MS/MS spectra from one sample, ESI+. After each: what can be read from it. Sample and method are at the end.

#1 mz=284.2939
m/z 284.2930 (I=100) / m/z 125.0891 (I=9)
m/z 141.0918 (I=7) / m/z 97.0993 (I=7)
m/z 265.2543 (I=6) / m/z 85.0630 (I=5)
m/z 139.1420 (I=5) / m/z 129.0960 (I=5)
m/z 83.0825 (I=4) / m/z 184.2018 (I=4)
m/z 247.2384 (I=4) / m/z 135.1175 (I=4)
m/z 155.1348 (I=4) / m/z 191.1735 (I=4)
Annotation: Ion formula probably C18H38NO+. Eluted at 462 s.

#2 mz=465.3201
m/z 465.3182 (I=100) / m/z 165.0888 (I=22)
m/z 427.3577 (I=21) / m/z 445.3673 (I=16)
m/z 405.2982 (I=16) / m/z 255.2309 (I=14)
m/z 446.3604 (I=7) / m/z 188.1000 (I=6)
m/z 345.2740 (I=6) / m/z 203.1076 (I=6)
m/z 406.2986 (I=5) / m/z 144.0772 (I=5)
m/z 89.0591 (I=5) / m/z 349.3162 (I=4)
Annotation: Ion formula probably C27H45O6+. This scan alone may not settle the call. Eluted at 462 s.

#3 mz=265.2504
m/z 265.2497 (I=100) = precursor / m/z 247.2395 (I=21) = C18H31+ (H2O lost)
m/z 97.1011 (I=18) = C7H13+ / m/z 123.1137 (I=13)
m/z 121.0991 (I=11) = C9H13+ / m/z 135.1150 (I=10) = C10H15+
m/z 81.0682 (I=8) = C6H9+ / m/z 109.0945 (I=7)
m/z 95.0830 (I=7) / m/z 149.1316 (I=7) = C11H17+
m/z 137.1298 (I=6) = C10H17+ / m/z 85.0985 (I=5)
m/z 247.0931 (I=4) / m/z 247.1870 (I=4)
Annotation: C18H33O+; most likely C18H34O2 as [M+H-H2O]+. No structure assigned. Eluted at 464 s.

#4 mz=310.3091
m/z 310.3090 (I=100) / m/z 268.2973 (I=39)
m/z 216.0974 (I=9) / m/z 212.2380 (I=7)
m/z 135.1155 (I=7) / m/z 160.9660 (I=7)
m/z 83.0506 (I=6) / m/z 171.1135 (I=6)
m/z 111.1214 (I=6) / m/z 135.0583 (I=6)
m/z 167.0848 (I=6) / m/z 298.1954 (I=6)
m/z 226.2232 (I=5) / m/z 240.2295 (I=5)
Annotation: Composition C20H40NO+; not identified further. This scan alone may not settle the call. Eluted at 468 s.

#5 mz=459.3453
m/z 165.0889 (I=100) = C10H13O2+ / m/z 459.3459 (I=42) = precursor
m/z 441.3348 (I=38) / m/z 413.3407 (I=34)
m/z 205.1196 (I=14) = C13H17O2+ / m/z 414.3459 (I=11)
m/z 442.3408 (I=10) / m/z 443.3485 (I=8)
m/z 166.0922 (I=7) / m/z 177.0912 (I=6)
m/z 149.0945 (I=6) = C10H13O+ / m/z 395.3307 (I=5)
m/z 203.1039 (I=4) = C13H15O2+ / m/z 163.1096 (I=4) = C11H15O+
Annotation: C29H47O4+; most likely C29H46O4 as [M+H]+. No structure assigned. Class: Prenol lipids. Eluted at 469 s.
Possible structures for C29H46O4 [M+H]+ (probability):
  CC(=CCCC(C)CCCC(C)CCCC1(C)CCc2c(C)c(O)c(C)c(C)c2O1)C(=O)O (in silico) 14%
  Cc1c(C)c2c(c(C=O)c1O)CCC(C)(C(=O)CCC(C)CCCC(C)CCCC(C)C)O2 10%
  none of these 76%

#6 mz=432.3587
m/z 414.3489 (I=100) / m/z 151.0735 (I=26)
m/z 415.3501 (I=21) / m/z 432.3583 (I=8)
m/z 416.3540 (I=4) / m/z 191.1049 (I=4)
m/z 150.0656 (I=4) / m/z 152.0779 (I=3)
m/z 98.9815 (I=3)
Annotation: Ion formula probably C26H46N3O2+. This scan alone may not settle the call. Eluted at 470 s.

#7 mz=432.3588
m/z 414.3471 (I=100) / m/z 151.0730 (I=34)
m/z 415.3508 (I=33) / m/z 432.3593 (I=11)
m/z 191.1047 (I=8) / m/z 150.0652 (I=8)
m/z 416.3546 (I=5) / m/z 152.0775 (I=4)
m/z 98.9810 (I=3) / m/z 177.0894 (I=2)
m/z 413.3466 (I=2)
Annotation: Ion formula probably C26H46N3O2+. This scan alone may not settle the call. Eluted at 470 s.

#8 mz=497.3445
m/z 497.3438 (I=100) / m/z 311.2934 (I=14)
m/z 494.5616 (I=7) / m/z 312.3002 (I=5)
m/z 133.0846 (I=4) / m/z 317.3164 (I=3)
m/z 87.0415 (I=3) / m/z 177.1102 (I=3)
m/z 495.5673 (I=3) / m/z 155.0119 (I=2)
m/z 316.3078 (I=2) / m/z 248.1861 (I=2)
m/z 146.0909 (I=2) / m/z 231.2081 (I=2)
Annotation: Ion formula probably C28H49O7+. This scan alone may not settle the call. Eluted at 473 s.

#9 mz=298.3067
m/z 256.2605 (I=100) = C16H34NO+ (C3H6 lost) / m/z 298.3081 (I=98) = precursor
m/z 257.2645 (I=24) / m/z 145.0987 (I=19)
m/z 118.0414 (I=8) / m/z 146.1137 (I=8)
m/z 296.2938 (I=8) / m/z 215.1765 (I=8)
m/z 127.0348 (I=7) / m/z 95.0894 (I=7)
m/z 109.0981 (I=6) / m/z 159.1136 (I=6)
m/z 256.0700 (I=6) / m/z 98.0966 (I=6)
Annotation: C19H40NO+; most likely C19H39NO as [M+H]+. No structure assigned. This scan alone may not settle the call. Eluted at 473 s.
Possible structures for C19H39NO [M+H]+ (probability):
  Hexadecanoic acid propylamide, CCCCCCCCCCCCCCCC(=O)NCCC 24%
  Palmitoylisopropylamide, CCCCCCCCCCCCCCCC(=O)NC(C)C 5%
  none of these 71%

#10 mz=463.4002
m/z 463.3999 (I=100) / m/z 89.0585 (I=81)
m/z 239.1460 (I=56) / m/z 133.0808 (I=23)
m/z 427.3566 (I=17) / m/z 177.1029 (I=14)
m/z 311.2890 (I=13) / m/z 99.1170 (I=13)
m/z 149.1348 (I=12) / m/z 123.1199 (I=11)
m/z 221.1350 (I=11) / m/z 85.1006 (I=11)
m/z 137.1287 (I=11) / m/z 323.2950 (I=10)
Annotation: Small ions: 89.0585 C4H9O2+, 85.1006 C6H13+. Eluted at 477 s.

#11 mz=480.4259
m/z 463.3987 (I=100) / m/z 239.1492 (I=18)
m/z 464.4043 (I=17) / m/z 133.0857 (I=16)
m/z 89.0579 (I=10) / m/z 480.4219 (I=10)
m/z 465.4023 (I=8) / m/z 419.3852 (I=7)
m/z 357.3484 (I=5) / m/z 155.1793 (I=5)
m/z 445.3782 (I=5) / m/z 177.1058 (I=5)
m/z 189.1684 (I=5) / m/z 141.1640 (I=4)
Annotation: Ion formula probably C26H58NO6+. This scan alone may not settle the call. Eluted at 477 s.

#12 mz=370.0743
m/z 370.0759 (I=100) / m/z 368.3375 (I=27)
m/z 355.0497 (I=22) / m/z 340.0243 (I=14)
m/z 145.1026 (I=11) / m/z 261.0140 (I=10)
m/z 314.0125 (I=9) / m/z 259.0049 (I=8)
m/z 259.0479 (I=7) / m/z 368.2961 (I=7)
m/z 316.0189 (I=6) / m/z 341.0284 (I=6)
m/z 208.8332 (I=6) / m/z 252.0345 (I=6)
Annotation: Precursor loses C4H8 to 314.0125. Eluted at 477 s.

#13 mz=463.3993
m/z 463.3957 (I=100) = precursor / m/z 239.1467 (I=83) = C10H23O6+
m/z 133.0853 (I=74) / m/z 89.0581 (I=65)
m/z 177.1094 (I=26) / m/z 443.3511 (I=21)
m/z 313.3011 (I=18) / m/z 311.2932 (I=16)
m/z 419.3737 (I=15) / m/z 240.1487 (I=13)
m/z 221.1362 (I=12) / m/z 225.2628 (I=12)
m/z 125.1310 (I=12) = C9H17+ / m/z 85.0993 (I=11) = C6H13+
Annotation: [M+H]+ of C26H54O6; a weak lead is 2-[2-[2-[2-(2-hexadecoxyethoxy)ethoxy]ethoxy]ethoxy]ethanol, CCCCCCCCCCCCCCCCOCCOCCOCCOCCOCCO or something close to it. Class: Organooxygen compounds. Eluted at 477 s.
Possible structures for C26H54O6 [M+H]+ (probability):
  2-[2-[2-[2-(2-hexadecoxyethoxy)ethoxy]ethoxy]ethoxy]ethanol, CCCCCCCCCCCCCCCCOCCOCCOCCOCCOCCO 42%
  none of these 58%

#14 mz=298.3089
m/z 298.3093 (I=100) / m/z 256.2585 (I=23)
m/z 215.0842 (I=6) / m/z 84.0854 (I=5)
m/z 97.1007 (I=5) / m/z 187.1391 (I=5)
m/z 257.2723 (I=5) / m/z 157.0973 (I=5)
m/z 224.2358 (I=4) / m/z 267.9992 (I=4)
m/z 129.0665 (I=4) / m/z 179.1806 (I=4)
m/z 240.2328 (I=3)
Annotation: C19H40NO+; most likely C19H39NO as [M+H]+. No structure assigned. Eluted at 479 s.

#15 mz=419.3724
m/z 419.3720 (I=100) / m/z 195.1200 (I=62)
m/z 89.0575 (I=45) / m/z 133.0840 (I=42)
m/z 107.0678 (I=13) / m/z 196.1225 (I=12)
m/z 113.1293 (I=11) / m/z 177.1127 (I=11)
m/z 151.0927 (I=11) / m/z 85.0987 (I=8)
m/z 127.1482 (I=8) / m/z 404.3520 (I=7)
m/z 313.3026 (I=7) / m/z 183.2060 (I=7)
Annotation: Small ions: 107.0678 C4H11O3+, 89.0575 C4H9O2+. Candidate ion formulas, none certain: C24H51O5+ (score 0.13, explains 48%). Eluted at 479 s.

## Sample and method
Organism or sample type: Homo sapiens
Acquired on: maXis
Study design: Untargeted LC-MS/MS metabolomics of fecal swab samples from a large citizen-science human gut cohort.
Material: feces
Extract: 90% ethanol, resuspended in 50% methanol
Clinical group: unhealthy (not otherwise specified)
Title: AmericanGut3K dataset
Accession: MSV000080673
